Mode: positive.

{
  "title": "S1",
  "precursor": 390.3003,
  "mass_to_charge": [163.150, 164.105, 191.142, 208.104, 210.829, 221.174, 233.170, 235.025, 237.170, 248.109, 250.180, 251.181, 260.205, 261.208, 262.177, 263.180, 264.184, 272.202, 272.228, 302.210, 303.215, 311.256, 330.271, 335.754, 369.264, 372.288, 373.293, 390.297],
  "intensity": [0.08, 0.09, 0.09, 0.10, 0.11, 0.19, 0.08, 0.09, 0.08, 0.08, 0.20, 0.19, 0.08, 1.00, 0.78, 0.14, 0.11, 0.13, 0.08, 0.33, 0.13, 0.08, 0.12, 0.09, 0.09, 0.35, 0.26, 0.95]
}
Ion formula probably C24H40NO3+. Retention 436 s.
Peaks: 164.105 C10H14NO+; 191.142 C13H19O+; 250.180 C15H24NO2+; 262.177 C16H24NO2+; 272.202 C18H26NO+; 302.210 C19H28NO2+ (C5H12O lost); 311.256 C19H35O3+ (C5H5N lost); 372.288 C24H38NO2+ (H2O lost); 390.297 precursor

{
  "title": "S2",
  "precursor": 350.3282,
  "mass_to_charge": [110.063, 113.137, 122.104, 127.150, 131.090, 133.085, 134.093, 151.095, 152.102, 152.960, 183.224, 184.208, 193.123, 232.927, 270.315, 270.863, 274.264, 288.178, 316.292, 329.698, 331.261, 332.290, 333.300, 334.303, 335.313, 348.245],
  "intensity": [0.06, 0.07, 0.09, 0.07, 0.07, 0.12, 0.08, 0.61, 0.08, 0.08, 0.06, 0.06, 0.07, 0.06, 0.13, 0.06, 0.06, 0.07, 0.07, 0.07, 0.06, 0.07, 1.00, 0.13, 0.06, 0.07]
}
Ion C19H44NO4+, likely [M+NH4]+ of C19H40O4; structure open. A better scan would help confirm this. Retention 429 s.
Peaks: 151.095 C6H15O4+; 270.315 C18H40N+ (CH4O4 lost); 333.300 C19H41O4+ (NH3 lost)
Structure candidates for C19H40O4 [M+NH4]+, most likely first: 2-[2-(2-tridecoxyethoxy)ethoxy]ethanol, CCCCCCCCCCCCCOCCOCCOCCO, p=18%; not listed, p=82%

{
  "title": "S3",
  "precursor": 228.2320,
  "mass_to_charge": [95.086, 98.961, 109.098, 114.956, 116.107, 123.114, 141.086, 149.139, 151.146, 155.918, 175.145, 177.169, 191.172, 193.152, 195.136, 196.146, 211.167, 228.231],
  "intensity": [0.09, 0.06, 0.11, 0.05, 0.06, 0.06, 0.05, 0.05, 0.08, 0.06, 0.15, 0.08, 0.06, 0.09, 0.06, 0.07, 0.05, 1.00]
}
Ion formula probably C14H30NO+. A better scan would help confirm this. Retention 405 s.

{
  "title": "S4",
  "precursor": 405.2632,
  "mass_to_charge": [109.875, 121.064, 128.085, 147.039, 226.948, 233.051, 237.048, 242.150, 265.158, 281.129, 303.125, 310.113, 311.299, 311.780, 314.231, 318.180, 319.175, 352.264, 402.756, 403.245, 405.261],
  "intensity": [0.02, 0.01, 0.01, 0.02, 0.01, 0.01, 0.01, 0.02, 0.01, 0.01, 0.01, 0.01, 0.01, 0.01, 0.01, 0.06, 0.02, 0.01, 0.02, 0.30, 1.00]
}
Ion formula probably C24H37O5+. Another ion of the same compound would help confirm this. Retention 433 s.

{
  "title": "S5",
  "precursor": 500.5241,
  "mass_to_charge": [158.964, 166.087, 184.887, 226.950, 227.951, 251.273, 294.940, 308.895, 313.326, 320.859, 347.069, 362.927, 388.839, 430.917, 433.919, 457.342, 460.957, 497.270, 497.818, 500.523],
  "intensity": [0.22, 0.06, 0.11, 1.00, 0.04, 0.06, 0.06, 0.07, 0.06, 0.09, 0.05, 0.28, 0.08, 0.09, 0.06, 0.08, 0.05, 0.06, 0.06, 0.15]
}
Reads as inorganic or metal-containing ion. Retention 679 s.

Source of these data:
Organism or sample type: Cyanobacteria
Instrument: maXis
Preparation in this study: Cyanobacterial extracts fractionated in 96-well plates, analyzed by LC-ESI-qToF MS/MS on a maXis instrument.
Method: LC-ESI-qToF MS/MS, maXis
Project: Cyanobacteria
